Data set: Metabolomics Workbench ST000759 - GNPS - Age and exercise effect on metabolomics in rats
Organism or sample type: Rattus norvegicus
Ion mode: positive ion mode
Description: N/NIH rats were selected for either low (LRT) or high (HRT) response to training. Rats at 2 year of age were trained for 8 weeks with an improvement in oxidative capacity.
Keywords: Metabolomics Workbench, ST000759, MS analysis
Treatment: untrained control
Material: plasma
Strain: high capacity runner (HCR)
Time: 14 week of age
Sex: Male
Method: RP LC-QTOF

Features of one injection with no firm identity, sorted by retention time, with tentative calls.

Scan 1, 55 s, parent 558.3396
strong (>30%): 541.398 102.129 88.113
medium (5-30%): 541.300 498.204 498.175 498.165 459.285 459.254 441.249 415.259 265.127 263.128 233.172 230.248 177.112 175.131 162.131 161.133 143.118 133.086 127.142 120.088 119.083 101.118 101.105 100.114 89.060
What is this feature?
By mass alone: 161.133 C12H17+, 102.129 C6H16N+, 89.060 C4H9O2+, 88.113 C5H14N+. Formula: undetermined. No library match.

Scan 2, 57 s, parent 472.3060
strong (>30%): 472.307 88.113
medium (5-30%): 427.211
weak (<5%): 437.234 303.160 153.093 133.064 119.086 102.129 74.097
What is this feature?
By mass alone: 102.129 C6H16N+, 88.113 C5H14N+, 74.097 C4H12N+. Tentative formulas, best first: C28H42NO5+ (score 0.45, explains 54%). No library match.

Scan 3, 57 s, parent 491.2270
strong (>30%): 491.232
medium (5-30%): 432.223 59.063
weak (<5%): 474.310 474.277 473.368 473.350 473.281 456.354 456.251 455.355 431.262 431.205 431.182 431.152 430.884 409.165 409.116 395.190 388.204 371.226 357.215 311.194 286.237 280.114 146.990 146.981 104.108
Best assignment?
Mass differences fit C2H4O2 to 431.205. By mass alone: 104.108 C5H14NO+. Formula: undetermined. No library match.

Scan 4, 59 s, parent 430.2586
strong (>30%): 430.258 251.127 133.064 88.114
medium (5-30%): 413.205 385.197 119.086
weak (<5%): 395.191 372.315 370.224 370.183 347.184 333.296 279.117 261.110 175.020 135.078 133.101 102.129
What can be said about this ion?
By mass alone: 119.086 C9H11+, 102.129 C6H16N+. Formula: undetermined. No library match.

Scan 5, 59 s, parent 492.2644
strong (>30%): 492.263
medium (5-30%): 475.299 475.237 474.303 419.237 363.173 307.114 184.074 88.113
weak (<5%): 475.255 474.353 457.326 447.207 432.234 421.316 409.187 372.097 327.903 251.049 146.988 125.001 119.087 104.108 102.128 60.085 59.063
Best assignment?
Mass differences fit NH3 to 475.237. By mass alone: 119.087 C9H11+, 104.108 C5H14NO+, 102.128 C6H16N+, 88.113 C5H14N+. Possible markers: 104.108 (choline). Formula: undetermined. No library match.

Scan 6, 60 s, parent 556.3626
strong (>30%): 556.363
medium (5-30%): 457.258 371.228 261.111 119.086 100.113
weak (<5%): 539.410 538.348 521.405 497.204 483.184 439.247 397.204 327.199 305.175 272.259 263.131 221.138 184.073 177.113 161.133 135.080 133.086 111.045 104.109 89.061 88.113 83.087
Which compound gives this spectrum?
Tentative formulas, best first: C26H55NO9P+ (score 0.50, explains 74%). If right, neutral C26H54NO9P, [M+H]+. Under C26H55NO9P+: assigned ions: 538.348 C26H53NO8P+, 457.258 C20H42O9P+, 439.247 C20H40O8P+, 305.175 C18H25O4+, 272.259 C16H34NO2+, 221.138 C10H21O5+, 184.073 C5H15NO4P+, 177.113 C8H17O4+, 161.133 C12H17+, 135.080 C9H11O+, 133.086 C6H13O3+, 119.086 C9H11+, 111.045 C6H7O2+, 100.113 C6H14N+, 88.113 C5H14N+. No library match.

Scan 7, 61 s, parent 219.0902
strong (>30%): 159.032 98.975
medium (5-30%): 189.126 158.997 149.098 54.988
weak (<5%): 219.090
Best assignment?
Likely metal adduct ion.

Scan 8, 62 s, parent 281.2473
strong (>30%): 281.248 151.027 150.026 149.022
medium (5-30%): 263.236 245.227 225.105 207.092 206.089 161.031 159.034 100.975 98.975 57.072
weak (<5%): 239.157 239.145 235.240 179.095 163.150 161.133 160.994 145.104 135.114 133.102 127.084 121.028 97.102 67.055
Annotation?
Ion formula C18H33O2+; adduct and structure open. A better scan would help confirm this. Much of the strong signal is not assigned to this ion.

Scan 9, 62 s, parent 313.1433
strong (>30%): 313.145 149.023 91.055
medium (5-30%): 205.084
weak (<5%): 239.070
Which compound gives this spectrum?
[M+H]+ of C19H20O4; probably Benzyl butyl phthalate, CCCCOC(=O)c1ccccc1C(=O)OCc1ccccc1 or a near isomer. Likely class: Benzene and substituted derivatives.
Candidates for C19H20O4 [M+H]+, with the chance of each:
Benzyl butyl phthalate, CCCCOC(=O)c1ccccc1C(=O)OCc1ccccc1 45%
other 55%
Peak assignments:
91.055 C7H7+
149.023 C8H5O3+
239.070 C15H11O3+ (C4H10O lost)
313.145 precursor

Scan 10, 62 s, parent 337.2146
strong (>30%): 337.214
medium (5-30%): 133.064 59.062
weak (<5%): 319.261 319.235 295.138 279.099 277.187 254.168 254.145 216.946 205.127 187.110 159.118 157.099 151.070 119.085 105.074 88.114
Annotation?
Tentative composition C18H34KO3+. This ion alone may not settle the call.

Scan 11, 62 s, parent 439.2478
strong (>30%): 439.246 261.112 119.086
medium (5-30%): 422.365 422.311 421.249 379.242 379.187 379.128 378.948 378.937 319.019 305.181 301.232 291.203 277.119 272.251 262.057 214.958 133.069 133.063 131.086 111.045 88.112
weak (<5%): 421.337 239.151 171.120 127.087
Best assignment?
By mass alone: 131.086 C10H11+, 119.086 C9H11+, 111.045 C6H7O2+, 88.112 C5H14N+. Formula: undetermined. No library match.

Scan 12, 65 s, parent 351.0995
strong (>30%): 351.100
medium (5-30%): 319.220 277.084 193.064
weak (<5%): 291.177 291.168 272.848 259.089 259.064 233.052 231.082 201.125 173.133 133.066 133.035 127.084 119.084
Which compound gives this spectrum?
Tentative composition C19H20KO4+. This ion alone may not settle the call.

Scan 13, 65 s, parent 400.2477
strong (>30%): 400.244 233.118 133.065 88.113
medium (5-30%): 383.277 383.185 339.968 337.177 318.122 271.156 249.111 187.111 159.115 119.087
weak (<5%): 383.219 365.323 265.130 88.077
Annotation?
Ion C22H35NNaO4+, likely [M+Na]+ of C22H35NO4; structure open. Likely class: Benzene and substituted derivatives. This ion alone may not settle the call.
Peak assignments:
88.113 C5H14N+
133.065 C9H9O+
187.111 C13H15O+
233.118 C14H17O3+
400.244 precursor

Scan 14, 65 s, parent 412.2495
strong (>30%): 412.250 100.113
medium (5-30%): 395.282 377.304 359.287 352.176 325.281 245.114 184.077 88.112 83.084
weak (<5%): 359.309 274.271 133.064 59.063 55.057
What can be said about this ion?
By mass alone: 100.113 C6H14N+, 88.112 C5H14N+, 83.084 C6H11+. Formula: undetermined. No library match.

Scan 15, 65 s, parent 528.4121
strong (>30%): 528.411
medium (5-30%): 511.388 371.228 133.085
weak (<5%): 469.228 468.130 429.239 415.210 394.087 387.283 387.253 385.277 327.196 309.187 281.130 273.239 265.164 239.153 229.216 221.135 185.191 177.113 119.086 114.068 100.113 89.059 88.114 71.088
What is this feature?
Tentatively CCCCCCCCCCOCCOCCOCCOCCOCCOCCOCCOCCO or a related isomer (C26H54O9, [M+NH4]+). Likely class: Organooxygen compounds. A better scan would help confirm this.
Candidates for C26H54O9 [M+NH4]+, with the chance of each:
CCCCCCCCCCOCCOCCOCCOCCOCCOCCOCCOCCO 51%
CC(C)CCCCCCCOCCOCCOCCOCCOCCOCCOCCOCCO 4%
CCCCCC(CCC)COCCOCCOCCOCCOCCOCCOCCOCCO 3%
other 42%
Peak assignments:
89.059 C4H9O2+
119.086 C9H11+
133.085 C6H13O3+
177.113 C8H17O4+
185.191 C12H25O+
229.216 C14H29O2+
371.228 C16H35O9+
511.388 C26H55O9+ (NH3 lost)
528.411 precursor

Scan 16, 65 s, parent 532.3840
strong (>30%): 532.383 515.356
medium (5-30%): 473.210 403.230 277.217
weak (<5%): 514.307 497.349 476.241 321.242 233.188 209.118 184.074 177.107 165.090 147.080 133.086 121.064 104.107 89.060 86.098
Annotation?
Likely CC(C)(C)CC(C)(C)c1ccc(OCCOCCOCCOCCOCCOCCOCCO)cc1 (C28H50O8, [M+NH4]+). Likely class: Benzene and substituted derivatives.
Candidates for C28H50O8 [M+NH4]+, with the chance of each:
CC(C)(C)CC(C)(C)c1ccc(OCCOCCOCCOCCOCCOCCOCCO)cc1 72%
CCCCCC(C)(C)c1ccc(OCCOCCOCCOCCOCCOCCOCCO)cc1 3%
other 25%
Peak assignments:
121.064 C8H9O+
165.090 C10H13O2+
209.118 C12H17O3+
277.217 C18H29O2+ (*CCOCCOc1ccc(C(C)(C)CC(C)(C)C)cc1)
403.230 C20H35O8+ (*c1ccc(OCCOCCOCCOCCOCCOCCOCCO)cc1)
515.356 C28H51O8+ (NH3 lost)
532.383 precursor

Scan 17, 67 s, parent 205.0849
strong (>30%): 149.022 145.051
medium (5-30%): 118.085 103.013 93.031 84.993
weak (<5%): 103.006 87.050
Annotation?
Tentative composition C12H13O3+. A better scan would help confirm this.

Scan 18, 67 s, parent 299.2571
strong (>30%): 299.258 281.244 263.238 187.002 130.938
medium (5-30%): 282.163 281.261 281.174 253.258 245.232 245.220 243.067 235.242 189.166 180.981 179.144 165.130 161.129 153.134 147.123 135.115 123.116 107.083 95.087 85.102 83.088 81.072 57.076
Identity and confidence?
Tentative composition C18H35O3+.

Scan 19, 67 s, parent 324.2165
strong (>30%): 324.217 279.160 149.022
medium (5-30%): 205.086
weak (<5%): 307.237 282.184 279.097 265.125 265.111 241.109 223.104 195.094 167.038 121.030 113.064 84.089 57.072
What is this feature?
Tentative composition C18H30NO4+. This spectrum alone may not be enough to confirm it.
